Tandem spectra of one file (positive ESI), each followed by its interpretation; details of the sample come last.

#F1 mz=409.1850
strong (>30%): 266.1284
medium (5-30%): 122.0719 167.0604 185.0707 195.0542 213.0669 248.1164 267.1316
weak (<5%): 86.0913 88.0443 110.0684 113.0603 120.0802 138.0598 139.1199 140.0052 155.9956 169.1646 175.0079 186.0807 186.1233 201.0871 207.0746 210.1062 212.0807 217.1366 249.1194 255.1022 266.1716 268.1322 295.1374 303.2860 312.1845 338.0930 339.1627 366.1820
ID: Tentatively CC(C)C(NC(=O)c1cc2c(cn1)[nH]c1ccccc12)C(=O)N1CCCC1C(=O)O or a related isomer (C22H24N4O4, [M+H]+). Estimated probability 0.59. Observed at 5.5 min.
Peak assignments: 266.1284: C16H16N3O+; 248.1164: C16H14N3+; 213.0669: C12H9N2O2+; 195.0542: C12H7N2O+; 185.0707: C11H9N2O+; 167.0604: C11H7N2+; 122.0719: C6H8N3+
Possible structures for C22H24N4O4 [M+H]+ (probability): CC(C)C(NC(=O)c1cc2c(cn1)[nH]c1ccccc12)C(=O)N1CCCC1C(=O)O: 0.59; other: 0.41

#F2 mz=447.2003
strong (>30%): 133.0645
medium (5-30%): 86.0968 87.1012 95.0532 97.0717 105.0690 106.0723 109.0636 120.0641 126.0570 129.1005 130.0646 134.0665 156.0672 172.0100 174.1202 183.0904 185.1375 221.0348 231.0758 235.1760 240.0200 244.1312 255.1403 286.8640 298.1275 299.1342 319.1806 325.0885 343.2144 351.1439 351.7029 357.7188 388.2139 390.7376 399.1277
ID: Fragments with one fitting formula: 120.0641 C4H10NO3+, 86.0968 C5H12N+. No formula scored well. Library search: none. Observed at 5.5 min.

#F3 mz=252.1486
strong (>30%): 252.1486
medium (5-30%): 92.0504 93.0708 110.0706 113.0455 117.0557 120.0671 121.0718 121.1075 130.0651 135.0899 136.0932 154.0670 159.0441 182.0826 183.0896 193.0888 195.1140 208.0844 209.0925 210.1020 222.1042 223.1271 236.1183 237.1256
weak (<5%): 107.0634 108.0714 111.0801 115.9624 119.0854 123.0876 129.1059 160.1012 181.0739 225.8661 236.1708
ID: Ion formula probably C16H18N3+. Estimated probability 0.69. Observed at 5.6 min.
Peak assignments: 252.1486: precursor; 236.1183: C15H14N3+ (CH4 lost); 222.1042: C14H12N3+ (C2H6 lost); 210.1020: C13H12N3+ (C3H6 lost); 154.0670: C11H8N+ (C5H10N2 lost); 135.0899: C8H11N2+; 130.0651: C9H8N+; 119.0854: C9H11+; 110.0706: C5H8N3+; 93.0708: C7H9+; 92.0504: C6H6N+

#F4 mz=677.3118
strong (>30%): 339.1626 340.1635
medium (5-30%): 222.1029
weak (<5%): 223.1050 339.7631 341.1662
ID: Ion C44H37N8+, likely [2M+H]+ of C22H18N4; structure open. This ion alone may not settle the call. Estimated probability 0.76. Observed at 5.7 min.
Peak assignments: 339.1626: C22H19N4+; 222.1029: C14H12N3+

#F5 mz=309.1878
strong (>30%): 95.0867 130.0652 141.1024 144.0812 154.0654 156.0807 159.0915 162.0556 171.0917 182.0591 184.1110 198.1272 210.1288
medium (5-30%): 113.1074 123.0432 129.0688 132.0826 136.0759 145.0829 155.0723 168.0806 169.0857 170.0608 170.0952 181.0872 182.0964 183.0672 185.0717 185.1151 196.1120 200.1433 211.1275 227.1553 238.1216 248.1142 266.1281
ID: Fragments with one fitting formula: 113.1074 C6H13N2+, 95.0867 C7H11+. No formula scored well. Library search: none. Observed at 5.7 min.

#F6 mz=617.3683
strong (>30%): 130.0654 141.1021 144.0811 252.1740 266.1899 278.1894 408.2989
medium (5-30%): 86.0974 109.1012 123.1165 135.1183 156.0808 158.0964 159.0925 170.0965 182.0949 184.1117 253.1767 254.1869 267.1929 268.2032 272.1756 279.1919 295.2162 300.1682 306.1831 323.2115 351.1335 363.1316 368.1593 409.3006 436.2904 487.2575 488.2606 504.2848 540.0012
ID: Fragments with one fitting formula: 135.1183 C10H15+, 86.0974 C5H12N+. No formula scored well. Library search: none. Observed at 5.7 min.

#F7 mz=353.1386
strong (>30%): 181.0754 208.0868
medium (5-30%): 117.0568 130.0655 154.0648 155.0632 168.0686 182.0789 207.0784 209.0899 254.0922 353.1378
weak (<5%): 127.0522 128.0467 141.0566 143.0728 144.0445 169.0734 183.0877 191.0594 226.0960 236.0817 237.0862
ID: Ion C22H17N4O+, likely [M+H]+ of C22H16N4O; structure open. Estimated probability 0.84. Observed at 5.7 min.
Peak assignments: 353.1378: precursor; 208.0868: C13H10N3+; 181.0754: C12H9N2+; 154.0648: C11H8N+; 130.0655: C9H8N+
Possible structures for C22H16N4O [M+H]+ (probability): O=C(c1cncc(Cc2c[nH]c3ccccc23)n1)c1c[nH]c2ccccc12 (in silico): 0.15; O=C(c1cnc(Cc2c[nH]c3ccccc23)cn1)c1c[nH]c2ccccc12 (in silico): 0.03; other: 0.82

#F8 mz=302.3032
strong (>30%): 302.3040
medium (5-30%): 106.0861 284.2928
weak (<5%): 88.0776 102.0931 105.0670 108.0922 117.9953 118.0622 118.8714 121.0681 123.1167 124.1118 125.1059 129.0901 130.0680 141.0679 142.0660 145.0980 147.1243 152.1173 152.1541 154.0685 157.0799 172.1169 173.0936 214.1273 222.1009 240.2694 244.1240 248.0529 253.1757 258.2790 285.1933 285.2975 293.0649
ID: Ion formula probably C18H40NO2+. Estimated probability 0.69. Observed at 6.0 min.
Peak assignments: 302.3040: precursor; 284.2928: C18H38NO+ (H2O lost); 258.2790: C16H36NO+ (C2H4O lost); 240.2694: C16H34N+ (C2H6O2 lost); 129.0901: C7H13O2+; 124.1118: C8H14N+; 123.1167: C9H15+; 106.0861: C4H12NO2+; 102.0931: C5H12NO+; 88.0776: C4H10NO+

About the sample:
Source given for the study: environmental samples
Mass spectrometer: maXis
Study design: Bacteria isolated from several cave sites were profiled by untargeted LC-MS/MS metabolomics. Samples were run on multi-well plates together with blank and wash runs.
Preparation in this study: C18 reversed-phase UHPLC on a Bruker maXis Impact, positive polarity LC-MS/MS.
Material: bacterial isolate
Setting: cave
Study: Cave Bacteria Metabolic Profiling
